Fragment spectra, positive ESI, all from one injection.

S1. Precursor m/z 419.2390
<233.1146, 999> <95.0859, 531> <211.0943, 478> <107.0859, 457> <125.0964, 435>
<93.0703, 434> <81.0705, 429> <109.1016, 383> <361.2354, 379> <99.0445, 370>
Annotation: Fragments with one fitting formula: 109.1016 C8H13+, 107.0859 C8H11+, 99.0445 C5H7O2+, 95.0859 C7H11+, 93.0703 C7H9+, 81.0705 C6H9+. No formula scored well. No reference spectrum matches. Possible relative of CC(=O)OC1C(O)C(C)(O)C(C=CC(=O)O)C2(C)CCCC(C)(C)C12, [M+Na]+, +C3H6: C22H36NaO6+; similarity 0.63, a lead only. Elutes at 262 s.

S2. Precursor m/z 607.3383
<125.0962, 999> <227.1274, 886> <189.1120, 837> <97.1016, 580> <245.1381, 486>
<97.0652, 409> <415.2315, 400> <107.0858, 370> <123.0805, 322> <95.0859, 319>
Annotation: Formula candidates: C33H52O8P+, score 0.56; C35H47N2O7+, score 0.11. Top candidate: [M+H]+ of C33H51O8P. Under C33H52O8P+: assigned ions: 245.1381 C12H21O5+, 227.1274 C12H19O4+, 189.1120 C9H17O4+, 107.0858 C8H11+, 97.1016 C7H13+, 97.0652 C6H9O+, 95.0859 C7H11+. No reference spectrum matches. Elutes at 262 s.

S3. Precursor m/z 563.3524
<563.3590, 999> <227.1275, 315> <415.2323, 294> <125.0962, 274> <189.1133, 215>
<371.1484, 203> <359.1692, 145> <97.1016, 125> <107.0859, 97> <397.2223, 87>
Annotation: Fragments with one fitting formula: 107.0859 C8H11+, 97.1016 C7H13+. No formula scored well. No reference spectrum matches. Elutes at 262 s.

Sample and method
Listed for the study as a whole: Homo sapiens, environmental samples
Mass spectrometer: Orbitrap (Q-Exactive)
Study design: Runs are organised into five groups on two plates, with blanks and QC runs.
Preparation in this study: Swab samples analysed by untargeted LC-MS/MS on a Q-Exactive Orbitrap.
Material: swab
